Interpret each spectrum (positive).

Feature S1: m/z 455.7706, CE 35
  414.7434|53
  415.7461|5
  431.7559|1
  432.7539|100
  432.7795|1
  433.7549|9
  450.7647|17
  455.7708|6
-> Reads as inorganic or metal-containing ion.

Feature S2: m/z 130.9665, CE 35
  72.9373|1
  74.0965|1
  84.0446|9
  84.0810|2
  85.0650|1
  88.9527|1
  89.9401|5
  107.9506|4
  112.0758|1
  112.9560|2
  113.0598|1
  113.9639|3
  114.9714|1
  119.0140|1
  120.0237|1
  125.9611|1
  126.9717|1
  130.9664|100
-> Reads as iron adduct ion (FeC2H5NO2+).

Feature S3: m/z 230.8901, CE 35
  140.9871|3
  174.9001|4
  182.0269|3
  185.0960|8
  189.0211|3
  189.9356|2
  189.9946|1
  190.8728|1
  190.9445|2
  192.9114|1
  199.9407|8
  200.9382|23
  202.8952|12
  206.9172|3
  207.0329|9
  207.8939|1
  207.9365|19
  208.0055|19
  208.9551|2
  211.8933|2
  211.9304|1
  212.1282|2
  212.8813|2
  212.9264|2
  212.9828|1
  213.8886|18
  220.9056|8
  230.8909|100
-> Reads as inorganic or metal-containing ion.

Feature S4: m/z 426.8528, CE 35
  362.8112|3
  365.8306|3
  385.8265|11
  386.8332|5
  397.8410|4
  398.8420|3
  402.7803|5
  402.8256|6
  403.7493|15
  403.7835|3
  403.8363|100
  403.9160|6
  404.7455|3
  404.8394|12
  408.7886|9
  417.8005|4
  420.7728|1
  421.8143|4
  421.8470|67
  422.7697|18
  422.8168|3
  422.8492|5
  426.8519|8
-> Reads as inorganic or metal-containing ion.

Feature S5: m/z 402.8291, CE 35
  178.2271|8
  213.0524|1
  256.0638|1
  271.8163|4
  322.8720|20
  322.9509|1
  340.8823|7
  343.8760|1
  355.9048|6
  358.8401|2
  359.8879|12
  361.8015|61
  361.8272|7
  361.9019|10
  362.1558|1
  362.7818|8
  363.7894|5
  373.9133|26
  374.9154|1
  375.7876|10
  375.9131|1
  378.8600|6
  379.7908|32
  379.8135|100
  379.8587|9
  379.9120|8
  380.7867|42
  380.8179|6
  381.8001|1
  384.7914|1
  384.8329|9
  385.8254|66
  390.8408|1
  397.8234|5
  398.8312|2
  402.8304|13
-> Reads as inorganic or metal-containing ion.

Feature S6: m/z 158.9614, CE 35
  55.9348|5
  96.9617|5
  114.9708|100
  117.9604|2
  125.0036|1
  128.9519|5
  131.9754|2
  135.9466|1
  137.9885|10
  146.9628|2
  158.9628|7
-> Reads as inorganic or metal-containing ion.

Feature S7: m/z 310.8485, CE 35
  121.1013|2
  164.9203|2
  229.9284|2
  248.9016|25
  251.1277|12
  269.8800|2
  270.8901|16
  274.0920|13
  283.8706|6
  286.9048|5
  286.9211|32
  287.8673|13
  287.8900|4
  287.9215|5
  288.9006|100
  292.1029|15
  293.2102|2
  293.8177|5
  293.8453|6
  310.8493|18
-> Reads as inorganic or metal-containing ion.

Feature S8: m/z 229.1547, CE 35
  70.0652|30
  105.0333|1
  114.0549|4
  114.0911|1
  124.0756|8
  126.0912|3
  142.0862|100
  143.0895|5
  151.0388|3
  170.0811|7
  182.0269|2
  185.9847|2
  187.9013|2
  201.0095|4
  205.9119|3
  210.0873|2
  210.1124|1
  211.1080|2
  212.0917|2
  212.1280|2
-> [M]+ of C11H21N2O3; best candidate, uncertain: Tmap, CC(C(=O)N1CCCC1C(=O)[O-])[N+](C)(C)C.
Structure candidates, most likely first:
  Tmap, CC(C(=O)N1CCCC1C(=O)[O-])[N+](C)(C)C as [M]+ (0.64)
  C[N+](C)(C)CCC(=O)N1CCCC1C(=O)O as [M]+ (in silico) (0.03)
  something else (0.33)
Fragment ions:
  170.0811: C8H12NO3+ (loss of C3H9N)
  142.0862: C7H12NO2+ (loss of C4H9NO)
  124.0756: C7H10NO+ (loss of C4H11NO2)
  70.0652: C4H8N+ (loss of C7H13NO3)
